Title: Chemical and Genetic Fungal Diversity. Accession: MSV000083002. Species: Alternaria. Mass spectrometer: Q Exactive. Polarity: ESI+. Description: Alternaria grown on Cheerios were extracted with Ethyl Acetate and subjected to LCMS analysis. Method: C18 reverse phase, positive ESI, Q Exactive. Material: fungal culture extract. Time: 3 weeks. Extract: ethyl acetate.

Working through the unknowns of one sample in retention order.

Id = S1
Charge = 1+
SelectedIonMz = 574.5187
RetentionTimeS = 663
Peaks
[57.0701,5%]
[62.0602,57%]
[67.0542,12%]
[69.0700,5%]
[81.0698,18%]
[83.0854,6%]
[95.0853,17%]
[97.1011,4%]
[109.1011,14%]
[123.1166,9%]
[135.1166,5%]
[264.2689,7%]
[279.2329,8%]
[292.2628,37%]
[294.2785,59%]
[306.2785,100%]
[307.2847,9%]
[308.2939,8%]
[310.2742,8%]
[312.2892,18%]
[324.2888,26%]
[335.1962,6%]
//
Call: Ion C37H68NO3+, likely [M+H]+ of C37H67NO3; structure open. Confidence 0.71.
Peaks: 57.0701: C4H9+; 62.0602: C2H8NO+; 67.0542: C5H7+; 69.0700: C5H9+; 81.0698: C6H9+; 83.0854: C6H11+; 95.0853: C7H11+; 97.1011: C7H13+; 109.1011: C8H13+; 123.1166: C9H15+; 135.1166: C10H15+; 264.2689: C18H34N+; 292.2628: C19H34NO+; 294.2785: C19H36NO+; 306.2785: C20H36NO+; 308.2939: C20H38NO+; 310.2742: C19H36NO2+; 312.2892: C19H38NO2+; 324.2888: C20H38NO2+

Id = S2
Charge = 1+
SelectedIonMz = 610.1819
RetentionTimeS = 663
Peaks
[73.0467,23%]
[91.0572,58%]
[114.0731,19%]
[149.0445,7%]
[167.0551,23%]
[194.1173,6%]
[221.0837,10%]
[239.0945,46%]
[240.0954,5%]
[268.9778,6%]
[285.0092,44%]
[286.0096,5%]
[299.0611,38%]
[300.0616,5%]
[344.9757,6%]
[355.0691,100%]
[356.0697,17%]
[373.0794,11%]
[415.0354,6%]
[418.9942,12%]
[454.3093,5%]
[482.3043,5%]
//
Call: Likely siloxane background ion. Confidence 0.95.

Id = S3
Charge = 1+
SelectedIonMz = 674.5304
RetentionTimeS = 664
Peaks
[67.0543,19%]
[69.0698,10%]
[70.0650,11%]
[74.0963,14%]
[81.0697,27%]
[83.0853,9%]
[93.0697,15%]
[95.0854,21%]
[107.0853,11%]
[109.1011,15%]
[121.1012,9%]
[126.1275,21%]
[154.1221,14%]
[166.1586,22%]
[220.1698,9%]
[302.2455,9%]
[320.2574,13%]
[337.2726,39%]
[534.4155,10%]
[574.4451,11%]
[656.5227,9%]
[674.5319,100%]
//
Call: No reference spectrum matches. No confident formula. By mass alone: 166.1586 C11H20N+, 154.1221 C9H16NO+, 126.1275 C8H16N+, 109.1011 C8H13+, 107.0853 C8H11+, 95.0854 C7H11+, 93.0697 C7H9+, 83.0853 C6H11+, 81.0697 C6H9+, 74.0963 C4H12N+, 70.0650 C4H8N+, 69.0698 C5H9+, 67.0543 C5H7+. Often a marker: 70.0650 (proline immonium); isomers are possible.

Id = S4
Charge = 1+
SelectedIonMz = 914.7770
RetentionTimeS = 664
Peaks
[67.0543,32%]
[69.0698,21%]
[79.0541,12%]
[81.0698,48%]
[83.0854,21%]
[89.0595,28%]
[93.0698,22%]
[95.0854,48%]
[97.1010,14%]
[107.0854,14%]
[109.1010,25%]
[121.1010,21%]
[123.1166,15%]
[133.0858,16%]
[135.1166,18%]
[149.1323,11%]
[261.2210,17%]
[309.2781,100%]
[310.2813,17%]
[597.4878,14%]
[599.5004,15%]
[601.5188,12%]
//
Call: Ion C57H104NO7+, likely [M+NH4]+ of C57H100O7; structure open. Class: Glycerolipids. Confidence 0.92.
Peaks: 67.0543: C5H7+; 69.0698: C5H9+; 79.0541: C6H7+; 81.0698: C6H9+; 83.0854: C6H11+; 93.0698: C7H9+; 95.0854: C7H11+; 97.1010: C7H13+; 107.0854: C8H11+; 109.1010: C8H13+; 123.1166: C9H15+; 135.1166: C10H15+; 149.1323: C11H17+; 261.2210: C18H29O+; 309.2781: C20H37O2+; 597.4878: C39H65O4+; 599.5004: C39H67O4+; 601.5188: C39H69O4+

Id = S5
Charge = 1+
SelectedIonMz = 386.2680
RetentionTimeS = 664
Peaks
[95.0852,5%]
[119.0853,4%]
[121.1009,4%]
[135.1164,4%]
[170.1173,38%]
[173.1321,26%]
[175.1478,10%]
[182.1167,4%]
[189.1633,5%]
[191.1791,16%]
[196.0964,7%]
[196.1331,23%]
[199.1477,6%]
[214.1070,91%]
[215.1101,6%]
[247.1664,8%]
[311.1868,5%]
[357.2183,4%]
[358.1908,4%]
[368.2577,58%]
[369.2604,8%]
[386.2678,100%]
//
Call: Ion C24H36NO3+, likely [M+H]+ of C24H35NO3; structure open. Confidence 0.91.
Peaks: 95.0852: C7H11+; 119.0853: C9H11+; 135.1164: C10H15+; 170.1173: C9H16NO2+; 173.1321: C13H17+; 175.1478: C13H19+; 182.1167: C10H16NO2+; 189.1633: C14H21+; 191.1791: C14H23+; 196.0964: C10H14NO3+; 196.1331: C11H18NO2+; 199.1477: C15H19+; 368.2577: C24H34NO2+ loss of H2O; 386.2678: precursor

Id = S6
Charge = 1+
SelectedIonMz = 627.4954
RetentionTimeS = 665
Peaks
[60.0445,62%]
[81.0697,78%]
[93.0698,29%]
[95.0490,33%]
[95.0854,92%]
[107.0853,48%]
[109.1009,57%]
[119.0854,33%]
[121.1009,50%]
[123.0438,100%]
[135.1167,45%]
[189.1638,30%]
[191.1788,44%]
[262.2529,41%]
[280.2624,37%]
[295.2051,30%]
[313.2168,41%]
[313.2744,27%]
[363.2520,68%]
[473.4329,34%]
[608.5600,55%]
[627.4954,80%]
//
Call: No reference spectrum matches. No confident formula. By mass alone: 135.1167 C10H15+, 123.0438 C7H7O2+, 119.0854 C9H11+, 109.1009 C8H13+, 107.0853 C8H11+, 95.0854 C7H11+, 95.0490 C6H7O+, 93.0698 C7H9+, 81.0697 C6H9+, 60.0445 C2H6NO+.

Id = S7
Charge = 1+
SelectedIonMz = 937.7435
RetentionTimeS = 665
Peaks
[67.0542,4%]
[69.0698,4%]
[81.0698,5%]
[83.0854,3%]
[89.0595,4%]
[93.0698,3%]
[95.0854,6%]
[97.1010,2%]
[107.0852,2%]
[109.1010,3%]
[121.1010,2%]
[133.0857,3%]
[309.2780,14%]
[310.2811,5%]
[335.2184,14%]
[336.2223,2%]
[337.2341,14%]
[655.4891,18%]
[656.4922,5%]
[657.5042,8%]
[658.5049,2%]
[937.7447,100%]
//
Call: Best ion formula, uncertain: C57H102NaO8+.
Peaks: 67.0542: C5H7+; 69.0698: C5H9+; 81.0698: C6H9+; 83.0854: C6H11+; 93.0698: C7H9+; 95.0854: C7H11+; 97.1010: C7H13+; 107.0852: C8H11+; 109.1010: C8H13+; 309.2780: C20H37O2+; 335.2184: C18H32NaO4+; 337.2341: C18H34NaO4+; 655.4891: C39H68NaO6+; 657.5042: C39H70NaO6+; 937.7447: precursor

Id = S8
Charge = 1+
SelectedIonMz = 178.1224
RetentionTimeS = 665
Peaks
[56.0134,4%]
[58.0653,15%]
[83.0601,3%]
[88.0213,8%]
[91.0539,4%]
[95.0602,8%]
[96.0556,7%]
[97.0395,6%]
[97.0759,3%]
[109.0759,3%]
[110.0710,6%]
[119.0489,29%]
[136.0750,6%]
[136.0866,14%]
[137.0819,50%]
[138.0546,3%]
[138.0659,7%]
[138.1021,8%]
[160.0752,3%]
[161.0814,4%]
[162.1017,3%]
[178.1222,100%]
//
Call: Ion formula C11H16NO+; adduct and structure open.
